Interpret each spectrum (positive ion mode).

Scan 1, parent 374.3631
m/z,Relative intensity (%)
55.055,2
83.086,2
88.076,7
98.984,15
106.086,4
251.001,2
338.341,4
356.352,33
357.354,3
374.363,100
[M+H]+ of C22H47NO3; a weak lead is 1-[bis(2-hydroxyethyl)amino]octadecan-2-ol, CCCCCCCCCCCCCCCCC(O)CN(CCO)CCO or something close to it. RT 5.2 min.
Peaks:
374.363 C22H48NO3+ precursor
356.352 C22H46NO2+ (H2O lost)
338.341 C22H44NO+ (2 H2O lost)
106.086 C4H12NO2+
88.076 C4H10NO+
83.086 C6H11+
55.055 C4H7+
Structure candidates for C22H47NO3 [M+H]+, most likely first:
1-[bis(2-hydroxyethyl)amino]octadecan-2-ol, CCCCCCCCCCCCCCCCC(O)CN(CCO)CCO 62%
not listed 38%

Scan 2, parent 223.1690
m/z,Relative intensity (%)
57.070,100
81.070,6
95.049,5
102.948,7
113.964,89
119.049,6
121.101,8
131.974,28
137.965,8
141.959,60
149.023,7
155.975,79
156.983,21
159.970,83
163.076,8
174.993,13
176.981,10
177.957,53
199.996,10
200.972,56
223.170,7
Tentative composition C14H23O2+. This spectrum alone may not be enough to confirm it. Some main peaks are unassigned, so the spectrum may be mixed. RT 5.6 min.

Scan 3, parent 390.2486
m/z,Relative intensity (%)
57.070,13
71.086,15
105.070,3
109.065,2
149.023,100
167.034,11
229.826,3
Low-mass fragments fit 71.086 C5H11+, 57.070 C4H9+. No formula scored well. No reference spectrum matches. RT 5.2 min.

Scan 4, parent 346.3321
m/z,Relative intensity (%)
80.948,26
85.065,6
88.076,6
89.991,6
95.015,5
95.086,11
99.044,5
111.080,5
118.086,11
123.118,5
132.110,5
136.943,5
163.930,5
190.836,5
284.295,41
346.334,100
Low-mass fragments fit 123.118 C9H15+, 118.086 C5H12NO2+, 95.086 C7H11+, 88.076 C4H10NO+. No formula scored well. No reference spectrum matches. RT 5.7 min.

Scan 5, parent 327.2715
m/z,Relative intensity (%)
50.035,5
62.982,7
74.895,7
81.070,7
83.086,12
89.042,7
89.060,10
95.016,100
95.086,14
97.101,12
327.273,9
Low-mass fragments fit 97.101 C7H13+, 95.086 C7H11+, 89.060 C4H9O2+, 83.086 C6H11+, 81.070 C6H9+. No formula scored well. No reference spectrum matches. RT 5.9 min.

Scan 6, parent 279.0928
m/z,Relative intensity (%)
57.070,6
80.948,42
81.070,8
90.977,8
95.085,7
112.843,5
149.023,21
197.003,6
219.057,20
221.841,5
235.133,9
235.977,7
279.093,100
Composition C18H16OP+; not identified further. RT 5.3 min.

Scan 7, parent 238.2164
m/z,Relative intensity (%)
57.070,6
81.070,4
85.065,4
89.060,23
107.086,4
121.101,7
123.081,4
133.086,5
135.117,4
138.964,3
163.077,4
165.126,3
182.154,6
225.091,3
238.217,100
Tentative composition C15H28NO+. RT 5.2 min.

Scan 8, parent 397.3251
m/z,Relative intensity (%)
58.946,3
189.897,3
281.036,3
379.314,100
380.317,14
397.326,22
Precursor loses H2O to 379.314. Formula candidates: C23H45N2OS+ (52% of fragment height). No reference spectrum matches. RT 5.8 min.

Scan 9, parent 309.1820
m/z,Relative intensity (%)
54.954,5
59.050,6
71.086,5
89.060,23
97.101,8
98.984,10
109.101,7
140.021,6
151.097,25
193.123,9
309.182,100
Tentative composition C16H30KO3+. This ion alone may not settle the call. RT 6.1 min.
Peaks:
309.182 C16H30KO3+ precursor
109.101 C8H13+
98.984 C2H4KO2+
97.101 C7H13+
71.086 C5H11+
59.050 C3H7O+

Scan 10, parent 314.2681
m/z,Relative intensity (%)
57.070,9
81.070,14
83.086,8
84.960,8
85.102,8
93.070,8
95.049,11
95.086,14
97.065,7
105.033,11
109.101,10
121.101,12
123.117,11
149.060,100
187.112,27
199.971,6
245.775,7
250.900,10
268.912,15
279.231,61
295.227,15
Tentative composition C18H36NO3+. RT 6.1 min.

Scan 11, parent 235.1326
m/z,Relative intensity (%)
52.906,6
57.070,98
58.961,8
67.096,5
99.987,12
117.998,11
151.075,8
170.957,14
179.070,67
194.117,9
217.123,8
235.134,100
C14H19O3+; most likely C14H18O3 as [M+H]+. No structure assigned. RT 5.2 min.
Peaks:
235.134 C14H19O3+ precursor
217.123 C14H17O2+ (H2O lost)
179.070 C10H11O3+ (C4H8 lost)
151.075 C9H11O2+ (C5H8O lost)
57.070 C4H9+ (C10H10O3 lost)

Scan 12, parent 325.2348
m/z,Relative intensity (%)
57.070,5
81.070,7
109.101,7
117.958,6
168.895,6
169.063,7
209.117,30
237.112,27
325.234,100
Tentative composition C17H34NaO4+. RT 6.1 min.

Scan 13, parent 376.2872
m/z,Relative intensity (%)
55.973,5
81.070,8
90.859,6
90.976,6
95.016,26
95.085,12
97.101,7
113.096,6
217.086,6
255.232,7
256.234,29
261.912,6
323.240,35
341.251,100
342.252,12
Tentative composition C20H42NO3S+. RT 5.9 min.
Peaks:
341.251 C20H37O2S+ (H2O + NH3 lost)
323.240 C20H35OS+ (2 H2O + NH3 lost)
255.232 C16H31O2+ (C4H11NOS lost)
113.096 C7H13O+
97.101 C7H13+
95.085 C7H11+
95.016 C2H7O2S+
81.070 C6H9+

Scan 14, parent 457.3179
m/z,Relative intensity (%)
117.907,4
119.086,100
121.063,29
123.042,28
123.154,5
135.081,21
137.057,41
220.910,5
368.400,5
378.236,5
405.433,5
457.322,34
Tentative composition C26H46KN2O2+. This ion alone may not settle the call. RT 5.5 min.
Peaks:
457.322 C26H46KN2O2+ precursor
135.081 C9H11O+
119.086 C9H11+

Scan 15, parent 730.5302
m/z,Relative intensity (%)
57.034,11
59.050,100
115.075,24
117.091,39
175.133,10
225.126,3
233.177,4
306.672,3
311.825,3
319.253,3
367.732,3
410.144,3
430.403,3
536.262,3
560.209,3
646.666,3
Tentative composition C36H76NO13+. RT 6.1 min.
Peaks:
175.133 C9H19O3+
117.091 C6H13O2+
115.075 C6H11O2+
59.050 C3H7O+
57.034 C3H5O+
Structure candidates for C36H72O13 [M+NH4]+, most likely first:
CC(O)COC(C)COC(C)COC(C)COC(C)COC(C)COC(C)COC(C)COC(C)COC(C)COC(C)COCC1CO1 (in silico) 12%
not listed 88%

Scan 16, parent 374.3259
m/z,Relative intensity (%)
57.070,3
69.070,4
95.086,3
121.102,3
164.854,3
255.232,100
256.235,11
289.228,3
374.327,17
Likely bis(2-hydroxyethyl)-methyl-(2-tetradecanoyloxyethyl)azanium, CCCCCCCCCCCCCC(=O)OCC[N+](C)(CCO)CCO or a close isomer (C21H44NO4, [M]+). RT 5.9 min.
Peaks:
374.327 C21H44NO4+ precursor
255.232 C16H31O2+ (C5H13NO2 lost)
Structure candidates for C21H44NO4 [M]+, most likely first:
bis(2-hydroxyethyl)-methyl-(2-tetradecanoyloxyethyl)azanium, CCCCCCCCCCCCCC(=O)OCC[N+](C)(CCO)CCO 73%
not listed 27%

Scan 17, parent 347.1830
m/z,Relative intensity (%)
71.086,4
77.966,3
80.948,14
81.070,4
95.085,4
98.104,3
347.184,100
Tentative composition C18H28NaO5+. This ion alone may not settle the call. RT 6.0 min.

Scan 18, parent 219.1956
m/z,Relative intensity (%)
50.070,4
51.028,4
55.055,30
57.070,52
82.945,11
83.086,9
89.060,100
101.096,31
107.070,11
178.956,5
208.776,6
Likely 1-[2-(2-butoxyethoxy)ethoxy]butane, CCCCOCCOCCOCCCC (C12H26O3, [M+H]+). RT 5.7 min.
Peaks:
107.070 C4H11O3+ (C8H16 lost)
101.096 C6H13O+ (piece *CCOCCCC)
83.086 C6H11+ (C6H16O3 lost)
57.070 C4H9+ (piece *CCCC)
55.055 C4H7+ (C8H20O3 lost)
Structure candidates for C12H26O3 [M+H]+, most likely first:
1-[2-(2-butoxyethoxy)ethoxy]butane, CCCCOCCOCCOCCCC 71%
not listed 29%

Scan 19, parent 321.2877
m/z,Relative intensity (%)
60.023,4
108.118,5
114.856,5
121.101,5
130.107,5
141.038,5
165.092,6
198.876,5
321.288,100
Composition C18H38N2NaO+; not identified further. This ion alone may not settle the call. RT 6.1 min.

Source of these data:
This injection: blank injection
